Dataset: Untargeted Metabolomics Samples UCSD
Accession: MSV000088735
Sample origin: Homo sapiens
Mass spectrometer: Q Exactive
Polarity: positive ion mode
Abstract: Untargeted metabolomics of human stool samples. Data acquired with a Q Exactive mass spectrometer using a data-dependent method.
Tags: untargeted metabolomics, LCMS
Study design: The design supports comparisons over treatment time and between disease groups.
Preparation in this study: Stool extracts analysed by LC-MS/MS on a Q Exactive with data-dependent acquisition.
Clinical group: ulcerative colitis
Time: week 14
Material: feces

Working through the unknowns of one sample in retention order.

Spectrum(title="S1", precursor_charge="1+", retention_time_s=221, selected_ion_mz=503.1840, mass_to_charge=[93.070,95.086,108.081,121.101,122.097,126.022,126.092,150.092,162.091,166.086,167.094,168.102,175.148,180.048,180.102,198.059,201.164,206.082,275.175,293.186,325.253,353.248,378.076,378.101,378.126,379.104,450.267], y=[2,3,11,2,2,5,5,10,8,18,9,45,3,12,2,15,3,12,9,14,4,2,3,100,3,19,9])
Low-mass fragments fit 150.092 C9H12NO+, 126.092 C7H12NO+, 108.081 C7H10N+. No confident formula. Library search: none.

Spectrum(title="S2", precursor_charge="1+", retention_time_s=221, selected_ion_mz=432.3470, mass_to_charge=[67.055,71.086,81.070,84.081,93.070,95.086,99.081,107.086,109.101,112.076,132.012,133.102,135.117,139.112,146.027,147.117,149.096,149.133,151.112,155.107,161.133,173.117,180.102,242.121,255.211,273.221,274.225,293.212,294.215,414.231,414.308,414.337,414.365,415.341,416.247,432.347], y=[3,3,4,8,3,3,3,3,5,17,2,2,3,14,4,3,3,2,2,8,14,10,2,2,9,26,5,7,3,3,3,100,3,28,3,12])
Tentatively CC1CNC2C(C)C3C(CC4C5CCC6CC(O)CCC6(C)C5CCC43C)OC2(O)C1 or a related isomer (C27H45NO3, [M+H]+). Class: Steroids and steroid derivatives.
Fragment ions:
- 432.347 C27H46NO3+ precursor
- 414.337 C27H44NO2+
- 293.212 C18H29O3+
- 273.221 C19H29O+
- 255.211 C19H27+
- 173.117 C9H17O3+
- 161.133 C12H17+
- 155.107 C9H15O2+
- 139.112 C9H15O+
- 112.076 C6H10NO+
- 109.101 C8H13+
- 84.081 C5H10N+
- 81.070 C6H9+
Chance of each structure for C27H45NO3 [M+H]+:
- CC1CNC2C(C)C3C(CC4C5CCC6CC(O)CCC6(C)C5CCC43C)OC2(O)C1 (0.35)
- CC1CNC2(CC1O)OC1CC3C4CCC5CC(O)CCC5(C)C4CCC3(C)C1C2C (0.06)
- Peimine, CC1CCC2N(C1)CC1C3CC4C(CC(O)C5CC(O)CCC54C)C3CCC1C2(C)O (0.03)
- other (0.56)

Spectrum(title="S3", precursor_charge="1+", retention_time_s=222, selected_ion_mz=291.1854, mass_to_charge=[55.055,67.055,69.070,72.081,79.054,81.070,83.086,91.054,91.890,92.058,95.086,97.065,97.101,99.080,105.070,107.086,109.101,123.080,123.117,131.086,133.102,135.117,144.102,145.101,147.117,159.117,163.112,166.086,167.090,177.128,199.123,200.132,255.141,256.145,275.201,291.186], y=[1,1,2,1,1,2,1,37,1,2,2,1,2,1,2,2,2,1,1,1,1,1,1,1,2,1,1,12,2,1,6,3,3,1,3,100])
[M]+ of C20H23N2; best candidate, uncertain: 1,3-dibenzyl-2,4,5-trimethyl-1H-imidazol-3-ium, Cc1c(C)[n+](Cc2ccccc2)c(C)n1Cc1ccccc1.
Fragment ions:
- 291.186 C20H23N2+ precursor
- 199.123 C13H15N2+
- 147.117 C11H15+
- 109.101 C8H13+
- 107.086 C8H11+
- 105.070 C8H9+
- 97.101 C7H13+
- 95.086 C7H11+
- 91.054 C7H7+
- 81.070 C6H9+
- 69.070 C5H9+
Chance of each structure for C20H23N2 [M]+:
- 1,3-dibenzyl-2,4,5-trimethyl-1H-imidazol-3-ium, Cc1c(C)[n+](Cc2ccccc2)c(C)n1Cc1ccccc1 (0.55)
- other (0.45)

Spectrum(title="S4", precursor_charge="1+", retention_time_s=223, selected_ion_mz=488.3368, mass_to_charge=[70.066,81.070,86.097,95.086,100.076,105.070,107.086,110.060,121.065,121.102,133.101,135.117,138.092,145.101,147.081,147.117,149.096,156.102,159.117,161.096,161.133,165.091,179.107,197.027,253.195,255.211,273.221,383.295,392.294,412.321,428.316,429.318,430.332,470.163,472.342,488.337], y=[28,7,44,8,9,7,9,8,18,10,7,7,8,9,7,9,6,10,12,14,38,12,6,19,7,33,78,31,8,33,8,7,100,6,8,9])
C29H46NO5+; most likely C29H45NO5 as [M+H]+. No structure assigned.
Fragment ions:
- 488.337 C29H46NO5+ precursor
- 430.332 C27H44NO3+
- 428.316 C27H42NO3+
- 412.321 C27H42NO2+
- 392.294 C27H38NO+
- 383.295 C26H39O2+
- 273.221 C19H29O+
- 255.211 C19H27+
- 253.195 C19H25+
- 179.107 C11H15O2+
- 165.091 C10H13O2+
- 161.133 C12H17+
- 161.096 C11H13O+
- 159.117 C12H15+
- 156.102 C8H14NO2+
- 149.096 C10H13O+
- 147.117 C11H15+
- 147.081 C10H11O+
- 145.101 C11H13+
- 138.092 C8H12NO+
- 135.117 C10H15+
- 133.101 C10H13+
- 121.102 C9H13+
- 121.065 C8H9O+
- 110.060 C6H8NO+
- 107.086 C8H11+
- 105.070 C8H9+
- 100.076 C5H10NO+
- 95.086 C7H11+
- 86.097 C5H12N+
- 81.070 C6H9+
- 70.066 C4H8N+
Chance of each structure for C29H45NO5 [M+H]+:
- CC(=O)OC1CCC2(C)C(CCC3C2CCC2(C)C3CC3OC4(OCC(C)CC4=NO)C(C)C32)C1 (0.48)
- CC(=O)OC1CCC2(C)C(CCC3C2CCC2(C)C3CC3OC4(CC(C)CO4)C(=NO)C(C)C32)C1 (0.05)
- other (0.47)

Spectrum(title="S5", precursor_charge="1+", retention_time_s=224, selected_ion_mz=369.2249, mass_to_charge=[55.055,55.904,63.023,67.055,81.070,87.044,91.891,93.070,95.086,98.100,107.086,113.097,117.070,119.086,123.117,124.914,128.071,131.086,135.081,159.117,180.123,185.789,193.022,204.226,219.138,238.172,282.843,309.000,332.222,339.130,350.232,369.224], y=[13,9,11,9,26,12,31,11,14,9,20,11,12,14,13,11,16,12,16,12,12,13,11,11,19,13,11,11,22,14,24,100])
The ion is C18H34NaO6+. Another ion of the same compound would help confirm this.

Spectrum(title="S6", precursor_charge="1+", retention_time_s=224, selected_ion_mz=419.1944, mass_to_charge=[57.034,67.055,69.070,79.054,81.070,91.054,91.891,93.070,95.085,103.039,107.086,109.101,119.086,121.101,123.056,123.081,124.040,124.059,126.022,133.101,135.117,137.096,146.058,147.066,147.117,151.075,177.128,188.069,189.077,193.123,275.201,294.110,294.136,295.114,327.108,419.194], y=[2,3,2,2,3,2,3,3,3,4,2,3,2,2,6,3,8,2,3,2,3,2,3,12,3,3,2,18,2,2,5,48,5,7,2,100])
Best ion formula, uncertain: C23H28N2NaO4+.
Fragment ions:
- 419.194 C23H28N2NaO4+ precursor
- 294.136 C18H18N2O2+•
- 294.110 C16H17NNaO3+
- 193.123 C12H17O2+
- 188.069 C9H11NNaO2+
- 151.075 C9H11O2+
- 147.117 C11H15+
- 147.066 C6H11O4+
- 146.058 C7H9NNaO+
- 135.117 C10H15+
- 133.101 C10H13+
- 124.040 C6H6NO2+
- 123.081 C8H11O+
- 123.056 C6H7N2O+
- 121.101 C9H13+
- 109.101 C8H13+
- 103.039 C4H7O3+
- 95.085 C7H11+
- 93.070 C7H9+
- 91.054 C7H7+
- 81.070 C6H9+
- 79.054 C6H7+
- 67.055 C5H7+
- 57.034 C3H5O+

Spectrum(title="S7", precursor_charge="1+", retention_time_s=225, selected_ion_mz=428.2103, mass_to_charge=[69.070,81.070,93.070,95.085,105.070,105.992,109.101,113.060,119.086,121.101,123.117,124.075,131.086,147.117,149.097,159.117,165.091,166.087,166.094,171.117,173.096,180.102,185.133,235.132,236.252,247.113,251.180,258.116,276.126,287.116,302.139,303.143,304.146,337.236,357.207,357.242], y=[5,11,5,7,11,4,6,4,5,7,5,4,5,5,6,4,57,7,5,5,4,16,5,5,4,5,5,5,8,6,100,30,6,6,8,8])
The ion is C21H34NO6S+. A better scan would help confirm this.

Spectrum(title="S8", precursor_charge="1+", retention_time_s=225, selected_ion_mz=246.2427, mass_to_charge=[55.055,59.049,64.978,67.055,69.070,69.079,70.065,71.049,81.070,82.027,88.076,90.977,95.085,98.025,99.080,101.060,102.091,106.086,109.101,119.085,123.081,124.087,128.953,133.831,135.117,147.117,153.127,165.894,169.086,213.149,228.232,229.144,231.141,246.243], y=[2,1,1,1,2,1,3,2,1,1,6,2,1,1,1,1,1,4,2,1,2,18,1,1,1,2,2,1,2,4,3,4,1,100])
The ion is C14H32NO2+.

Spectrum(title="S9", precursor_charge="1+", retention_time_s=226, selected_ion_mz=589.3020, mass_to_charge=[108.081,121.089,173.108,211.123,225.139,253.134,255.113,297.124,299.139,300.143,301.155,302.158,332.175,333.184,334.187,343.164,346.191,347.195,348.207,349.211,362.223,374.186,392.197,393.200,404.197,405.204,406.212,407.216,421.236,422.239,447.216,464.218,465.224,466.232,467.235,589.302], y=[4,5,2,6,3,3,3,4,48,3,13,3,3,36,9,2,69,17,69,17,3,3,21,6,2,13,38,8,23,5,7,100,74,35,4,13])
C33H41N4O6+; most likely C33H40N4O6 as [M+H]+. No structure assigned. Class: Tetrapyrroles and derivatives.
Fragment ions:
- 589.302 C33H41N4O6+ precursor
- 464.218 C26H30N3O5+
- 421.236 C25H31N3O3+•
- 406.212 C24H28N3O3+
- 405.204 C24H27N3O3+•
- 392.197 C23H26N3O3+
- 348.207 C22H26N3O+
- 346.191 C22H24N3O+
- 333.184 C21H23N3O+•
- 301.155 C17H21N2O3+
- 299.139 C17H19N2O3+
- 211.123 C14H15N2+
- 108.081 C7H10N+
Chance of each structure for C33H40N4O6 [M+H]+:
- CC=C1C(=CC2=NC(=Cc3[nH]c(CC4NC(=O)C(CC)=C4C)c(C)c3CCC(=O)O)C(CCC(=O)O)=C2C)NC(=O)C1C (in silico) (0.10)
- other (0.90)

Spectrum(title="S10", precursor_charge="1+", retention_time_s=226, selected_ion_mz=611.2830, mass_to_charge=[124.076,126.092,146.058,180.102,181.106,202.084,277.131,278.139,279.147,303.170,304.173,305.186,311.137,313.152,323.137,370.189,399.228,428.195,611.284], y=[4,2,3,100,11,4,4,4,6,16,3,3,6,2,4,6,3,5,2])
C33H40N4NaO6+; most likely C33H40N4O6 as [M+Na]+. No structure assigned. Class: Tetrapyrroles and derivatives.
Fragment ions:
- 611.284 C33H40N4NaO6+ precursor
- 428.195 C24H27N3NaO3+
- 370.189 C22H25N3NaO+
- 303.170 C17H23N2O3+
- 279.147 C16H20N2NaO+
- 202.084 C10H13NNaO2+
- 180.102 C10H14NO2+
Chance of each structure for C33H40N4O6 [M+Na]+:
- C=CC1=C(C)C(Cc2[nH]c(Cc3[nH]c(CC4NC(=O)C(C)=C4C=C)c(C)c3CCC(=O)O)c(CCC(=O)O)c2C)NC1=O (0.23)
- other (0.77)

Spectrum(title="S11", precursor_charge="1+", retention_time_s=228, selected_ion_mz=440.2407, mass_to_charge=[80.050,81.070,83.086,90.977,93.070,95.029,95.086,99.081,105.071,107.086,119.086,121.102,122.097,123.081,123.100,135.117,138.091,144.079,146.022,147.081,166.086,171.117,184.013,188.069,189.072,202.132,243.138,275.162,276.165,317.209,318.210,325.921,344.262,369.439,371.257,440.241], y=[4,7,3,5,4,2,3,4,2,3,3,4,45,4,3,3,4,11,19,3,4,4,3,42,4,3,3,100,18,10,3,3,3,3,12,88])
Best ion formula, uncertain: C24H35NNaO5+.
Fragment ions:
- 440.241 C24H35NNaO5+ precursor
- 371.257 C24H35O3+
- 317.209 C18H30NaO3+
- 275.162 C15H24NaO3+
- 188.069 C9H11NNaO2+
- 146.022 C6H5NNaO2+
- 144.079 C8H11NNa+
- 122.097 C8H12N+
- 121.102 C9H13+
- 81.070 C6H9+
- 80.050 C5H6N+

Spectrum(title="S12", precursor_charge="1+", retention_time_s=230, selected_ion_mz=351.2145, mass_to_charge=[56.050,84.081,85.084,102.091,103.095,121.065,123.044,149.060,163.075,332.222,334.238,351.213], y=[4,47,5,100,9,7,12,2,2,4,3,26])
Low-mass fragments fit 123.044 C7H7O2+, 121.065 C8H9O+, 102.091 C5H12NO+, 84.081 C5H10N+. No confident formula. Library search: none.

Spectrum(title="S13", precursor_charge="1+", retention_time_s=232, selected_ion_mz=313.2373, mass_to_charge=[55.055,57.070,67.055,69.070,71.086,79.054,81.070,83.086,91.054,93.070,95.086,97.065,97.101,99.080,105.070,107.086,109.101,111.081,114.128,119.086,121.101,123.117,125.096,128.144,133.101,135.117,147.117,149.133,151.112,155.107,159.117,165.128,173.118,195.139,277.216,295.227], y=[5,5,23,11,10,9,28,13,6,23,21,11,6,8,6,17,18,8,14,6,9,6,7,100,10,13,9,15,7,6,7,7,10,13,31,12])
C18H33O4+; most likely C18H32O4 as [M+H]+. No structure assigned.
Fragment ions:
- 295.227 C18H31O3+
- 277.216 C18H29O2+
- 195.139 C12H19O2+
- 173.118 C9H17O3+
- 165.128 C11H17O+
- 159.117 C12H15+
- 155.107 C9H15O2+
- 151.112 C10H15O+
- 149.133 C11H17+
- 147.117 C11H15+
- 135.117 C10H15+
- 133.101 C10H13+
- 125.096 C8H13O+
- 123.117 C9H15+
- 121.101 C9H13+
- 119.086 C9H11+
- 111.081 C7H11O+
- 109.101 C8H13+
- 107.086 C8H11+
- 105.070 C8H9+
- 99.080 C6H11O+
- 97.101 C7H13+
- 97.065 C6H9O+
- 95.086 C7H11+
- 93.070 C7H9+
- 91.054 C7H7+
- 83.086 C6H11+
- 81.070 C6H9+
- 79.054 C6H7+
- 71.086 C5H11+
- 69.070 C5H9+
- 67.055 C5H7+
- 57.070 C4H9+
- 55.055 C4H7+

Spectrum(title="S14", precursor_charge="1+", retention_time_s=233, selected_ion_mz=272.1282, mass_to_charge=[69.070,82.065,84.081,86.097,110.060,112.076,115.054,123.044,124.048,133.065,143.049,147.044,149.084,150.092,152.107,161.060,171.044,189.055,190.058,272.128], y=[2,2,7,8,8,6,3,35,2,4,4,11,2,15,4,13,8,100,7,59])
C16H18NO3+; most likely C16H17NO3 as [M+H]+. No structure assigned.
Fragment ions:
- 272.128 C16H18NO3+ precursor
- 189.055 C11H9O3+
- 171.044 C11H7O2+
- 161.060 C10H9O2+
- 152.107 C9H14NO+
- 150.092 C9H12NO+
- 147.044 C9H7O2+
- 133.065 C9H9O+
- 123.044 C7H7O2+
- 112.076 C6H10NO+
- 110.060 C6H8NO+
- 86.097 C5H12N+
- 84.081 C5H10N+
Chance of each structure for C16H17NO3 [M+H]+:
- O=C(C=CC=Cc1ccc(O)c(O)c1)N1C=CCCC1 (in silico) (0.15)
- other (0.85)

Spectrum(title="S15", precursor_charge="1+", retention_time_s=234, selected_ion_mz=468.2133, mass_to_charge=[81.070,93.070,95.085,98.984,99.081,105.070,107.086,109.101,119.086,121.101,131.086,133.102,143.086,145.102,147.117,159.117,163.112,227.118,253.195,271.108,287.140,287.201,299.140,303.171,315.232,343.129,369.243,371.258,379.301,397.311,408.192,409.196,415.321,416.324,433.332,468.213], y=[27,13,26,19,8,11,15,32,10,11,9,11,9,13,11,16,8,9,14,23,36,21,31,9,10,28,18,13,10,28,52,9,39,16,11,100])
C25H30N3O6+; most likely C25H29N3O6 as [M+H]+. No structure assigned. Class: Tetrapyrroles and derivatives. A better scan would help confirm this.
Fragment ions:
- 468.213 C25H30N3O6+ precursor
- 408.192 C23H26N3O4+
- 343.129 C18H19N2O5+
- 303.171 C17H23N2O3+
- 299.140 C17H19N2O3+
- 287.201 C19H27O2+
- 287.140 C16H19N2O3+
- 271.108 C15H15N2O3+
- 253.195 C19H25+
- 227.118 C14H15N2O+
- 163.112 C11H15O+
- 159.117 C12H15+
- 147.117 C11H15+
- 145.102 C11H13+
- 143.086 C11H11+
- 133.102 C10H13+
- 131.086 C10H11+
- 121.101 C9H13+
- 119.086 C9H11+
- 109.101 C8H13+
- 107.086 C8H11+
- 105.070 C8H9+
- 99.081 C6H11O+
- 95.085 C7H11+
- 93.070 C7H9+
- 81.070 C6H9+

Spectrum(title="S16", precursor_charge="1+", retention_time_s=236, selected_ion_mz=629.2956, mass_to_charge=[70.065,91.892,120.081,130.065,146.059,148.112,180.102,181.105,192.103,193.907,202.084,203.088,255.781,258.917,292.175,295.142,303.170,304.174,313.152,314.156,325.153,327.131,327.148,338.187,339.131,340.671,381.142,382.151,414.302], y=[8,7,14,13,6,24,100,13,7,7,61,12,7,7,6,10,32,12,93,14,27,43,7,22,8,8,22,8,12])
C33H42N4NaO7+; most likely C33H42N4O7 as [M+Na]+. No structure assigned.
Fragment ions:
- 338.187 C20H24N3O2+
- 325.153 C17H22N2NaO3+
- 303.170 C17H23N2O3+
- 295.142 C16H20N2NaO2+
- 292.175 C13H26NO6+
- 202.084 C10H13NNaO2+
- 192.103 C11H14NO2+
- 180.102 C10H14NO2+
- 148.112 C10H14N+
- 146.059 C7H9NNaO+
- 130.065 C9H8N+
- 120.081 C8H10N+
- 70.065 C4H8N+
